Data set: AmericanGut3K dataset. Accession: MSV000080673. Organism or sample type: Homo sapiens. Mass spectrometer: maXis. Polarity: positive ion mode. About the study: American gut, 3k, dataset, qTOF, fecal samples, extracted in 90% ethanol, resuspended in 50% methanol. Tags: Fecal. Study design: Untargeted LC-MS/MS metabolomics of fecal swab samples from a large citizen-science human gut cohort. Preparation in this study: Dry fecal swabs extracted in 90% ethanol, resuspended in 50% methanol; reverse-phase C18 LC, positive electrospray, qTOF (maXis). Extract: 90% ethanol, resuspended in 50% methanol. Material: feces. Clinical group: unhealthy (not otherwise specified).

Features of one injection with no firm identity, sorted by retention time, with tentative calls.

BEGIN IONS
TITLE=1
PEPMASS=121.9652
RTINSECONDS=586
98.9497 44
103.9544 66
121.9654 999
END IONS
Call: Reads as inorganic or metal-containing ion. This scan alone may not settle the call. Confidence 0.70.

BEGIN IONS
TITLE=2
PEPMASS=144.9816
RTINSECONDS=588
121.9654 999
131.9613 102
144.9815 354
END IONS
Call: Reads as inorganic or metal-containing ion. Confidence 0.80.

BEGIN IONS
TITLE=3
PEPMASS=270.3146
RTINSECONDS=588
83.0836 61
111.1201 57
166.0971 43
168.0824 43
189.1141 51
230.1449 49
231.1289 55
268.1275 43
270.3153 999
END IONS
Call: Tentative composition C18H40N+.

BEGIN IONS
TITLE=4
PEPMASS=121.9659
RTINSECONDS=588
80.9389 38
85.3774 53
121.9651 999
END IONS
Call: Reads as inorganic or metal-containing ion. This scan alone may not settle the call. Confidence 0.74.

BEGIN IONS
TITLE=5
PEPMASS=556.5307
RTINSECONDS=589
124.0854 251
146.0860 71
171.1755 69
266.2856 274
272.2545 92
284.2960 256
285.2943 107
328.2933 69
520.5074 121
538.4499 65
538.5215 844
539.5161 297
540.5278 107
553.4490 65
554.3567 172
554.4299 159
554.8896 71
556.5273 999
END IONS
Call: The ion is C34H70NO4+.

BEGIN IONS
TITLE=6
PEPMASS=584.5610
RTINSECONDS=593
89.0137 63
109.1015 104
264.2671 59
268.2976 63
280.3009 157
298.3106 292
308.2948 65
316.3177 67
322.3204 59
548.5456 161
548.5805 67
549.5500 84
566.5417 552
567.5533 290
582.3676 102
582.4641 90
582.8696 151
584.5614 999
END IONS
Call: Tentative composition C36H74NO4+.

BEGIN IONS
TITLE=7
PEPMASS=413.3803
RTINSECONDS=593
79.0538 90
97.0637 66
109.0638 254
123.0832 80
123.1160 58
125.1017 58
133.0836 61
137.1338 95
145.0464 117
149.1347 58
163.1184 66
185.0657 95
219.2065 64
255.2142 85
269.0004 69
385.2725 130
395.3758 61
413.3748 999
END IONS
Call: Low-mass fragments fit 123.1160 C9H15+, 79.0538 C6H7+.

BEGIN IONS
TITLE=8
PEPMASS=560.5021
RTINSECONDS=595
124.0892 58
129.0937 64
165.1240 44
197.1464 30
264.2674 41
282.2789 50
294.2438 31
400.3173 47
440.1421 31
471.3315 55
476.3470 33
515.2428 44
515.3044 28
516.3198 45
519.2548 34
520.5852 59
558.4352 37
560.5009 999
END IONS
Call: Tentative composition C36H66NO3+. This scan alone may not settle the call.

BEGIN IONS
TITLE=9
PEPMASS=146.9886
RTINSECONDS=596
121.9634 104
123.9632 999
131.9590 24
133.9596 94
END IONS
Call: Reads as inorganic or metal-containing ion. Confidence 0.80.

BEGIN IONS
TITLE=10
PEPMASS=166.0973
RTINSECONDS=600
83.0584 28
84.0456 39
122.0819 32
123.0768 23
124.0871 815 C6H10N3+ (C2H2O lost)
125.0818 130
126.1001 54
148.0873 24
150.0681 23
166.0980 999 precursor
END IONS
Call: Ion C8H12N3O+, likely [M+H]+ of C8H11N3O; structure open. This scan alone may not settle the call. Confidence 0.84.
Structure candidates for C8H11N3O [M+H]+, most likely first: N-(2,5-dimethylpyrimidin-4-yl)acetamide, CC(=O)Nc1nc(C)ncc1C (in silico), p=0.08; CC(=O)Nc1cnc(C)nc1C (in silico), p=0.04; CC(=O)Nc1nc(C)cnc1C (in silico), p=0.03; something else, p=0.85

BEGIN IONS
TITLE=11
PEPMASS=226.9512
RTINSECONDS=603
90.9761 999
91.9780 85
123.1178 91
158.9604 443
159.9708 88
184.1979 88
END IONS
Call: Probably not a sample metabolite as such: salt cluster ion, C3H3O6Na4+. Confidence 0.97.

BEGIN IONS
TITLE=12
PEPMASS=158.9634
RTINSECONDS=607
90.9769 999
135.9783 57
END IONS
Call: Reads as inorganic or metal-containing ion. Confidence 0.80.

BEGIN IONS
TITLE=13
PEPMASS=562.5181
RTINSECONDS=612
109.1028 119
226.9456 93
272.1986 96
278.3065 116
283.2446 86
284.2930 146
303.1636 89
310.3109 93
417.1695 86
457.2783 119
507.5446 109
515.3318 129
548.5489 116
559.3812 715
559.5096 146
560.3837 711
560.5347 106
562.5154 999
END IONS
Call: The ion is C36H68NO3+. This scan alone may not settle the call.

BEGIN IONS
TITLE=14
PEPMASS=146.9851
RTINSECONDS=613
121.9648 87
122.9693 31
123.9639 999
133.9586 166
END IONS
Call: Reads as inorganic or metal-containing ion. Confidence 0.80.

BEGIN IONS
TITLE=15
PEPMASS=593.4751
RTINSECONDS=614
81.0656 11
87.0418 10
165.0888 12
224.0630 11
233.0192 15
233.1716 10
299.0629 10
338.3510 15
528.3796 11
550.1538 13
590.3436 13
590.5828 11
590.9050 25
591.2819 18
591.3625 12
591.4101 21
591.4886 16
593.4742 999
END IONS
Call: Tentative composition C36H65O6+. This scan alone may not settle the call.

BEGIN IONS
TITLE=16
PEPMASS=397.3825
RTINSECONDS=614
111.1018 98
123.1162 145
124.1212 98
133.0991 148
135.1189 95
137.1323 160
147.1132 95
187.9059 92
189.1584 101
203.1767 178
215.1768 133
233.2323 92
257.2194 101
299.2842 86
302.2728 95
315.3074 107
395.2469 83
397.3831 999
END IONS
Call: Tentative composition C29H49+.

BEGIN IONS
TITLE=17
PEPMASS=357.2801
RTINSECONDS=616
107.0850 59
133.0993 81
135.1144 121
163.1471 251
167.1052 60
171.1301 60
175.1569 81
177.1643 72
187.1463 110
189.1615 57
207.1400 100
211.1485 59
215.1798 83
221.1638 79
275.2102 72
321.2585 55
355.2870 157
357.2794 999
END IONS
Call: The ion is C24H37O2+. This scan alone may not settle the call.

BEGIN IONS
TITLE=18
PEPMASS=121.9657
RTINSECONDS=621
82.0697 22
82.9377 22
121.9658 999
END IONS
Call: Reads as inorganic or metal-containing ion. This scan alone may not settle the call. Confidence 0.74.

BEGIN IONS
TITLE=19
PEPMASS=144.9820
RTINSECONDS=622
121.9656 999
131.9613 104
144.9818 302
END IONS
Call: Reads as inorganic or metal-containing ion. Confidence 0.80.

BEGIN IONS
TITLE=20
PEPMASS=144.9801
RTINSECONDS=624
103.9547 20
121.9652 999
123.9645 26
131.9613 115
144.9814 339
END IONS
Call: Reads as inorganic or metal-containing ion. Confidence 0.65.

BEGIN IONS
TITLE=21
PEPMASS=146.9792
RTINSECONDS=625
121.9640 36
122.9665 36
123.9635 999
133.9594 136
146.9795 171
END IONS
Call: Reads as inorganic or metal-containing ion. Confidence 0.80.

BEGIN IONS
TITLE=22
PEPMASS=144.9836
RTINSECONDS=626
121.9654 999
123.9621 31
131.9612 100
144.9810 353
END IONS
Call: Tentative composition C5H2N2NaS+. This scan alone may not settle the call. Much of the strong signal is not assigned to this ion.

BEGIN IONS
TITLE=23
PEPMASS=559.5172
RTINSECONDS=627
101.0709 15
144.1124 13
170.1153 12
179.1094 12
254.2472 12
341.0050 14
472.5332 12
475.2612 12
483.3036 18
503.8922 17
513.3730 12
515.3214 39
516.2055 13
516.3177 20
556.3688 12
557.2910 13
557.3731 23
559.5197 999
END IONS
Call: Low-mass fragments fit 144.1124 C6H14N3O+, 101.0709 C4H9N2O+.

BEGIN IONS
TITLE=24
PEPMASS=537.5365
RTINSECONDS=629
281.2951 213 C18H37N2+
282.2795 999 C18H36NO+
283.2804 204
284.2936 42 C18H38NO+
299.3044 207 C18H39N2O+
300.3080 32
535.2584 20
535.3339 23
537.5350 979 precursor
END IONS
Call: Tentatively N-[2-(hexadecanoylamino)ethyl]hexadecanamide, CCCCCCCCCCCCCCCC(=O)NCCNC(=O)CCCCCCCCCCCCCCC or a related isomer (C34H68N2O2, [M+H]+). Class: Fatty Acyls. Confidence 0.67.
Structure candidates for C34H68N2O2 [M+H]+, most likely first: N-[2-(hexadecanoylamino)ethyl]hexadecanamide, CCCCCCCCCCCCCCCC(=O)NCCNC(=O)CCCCCCCCCCCCCCC, p=0.67; something else, p=0.33

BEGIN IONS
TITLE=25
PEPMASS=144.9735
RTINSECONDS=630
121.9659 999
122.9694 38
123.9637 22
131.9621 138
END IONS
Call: Reads as inorganic or metal-containing ion. Confidence 0.80.

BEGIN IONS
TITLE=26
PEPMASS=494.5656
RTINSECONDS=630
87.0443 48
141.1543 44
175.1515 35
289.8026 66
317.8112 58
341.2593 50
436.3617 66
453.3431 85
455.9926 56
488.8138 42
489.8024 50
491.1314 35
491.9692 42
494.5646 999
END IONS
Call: Tentative composition C34H72N+. This scan alone may not settle the call.

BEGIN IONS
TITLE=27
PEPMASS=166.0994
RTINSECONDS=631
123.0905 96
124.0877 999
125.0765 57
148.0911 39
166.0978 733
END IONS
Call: Ion C8H12N3O+, likely [M+H]+ of C8H11N3O; structure open.
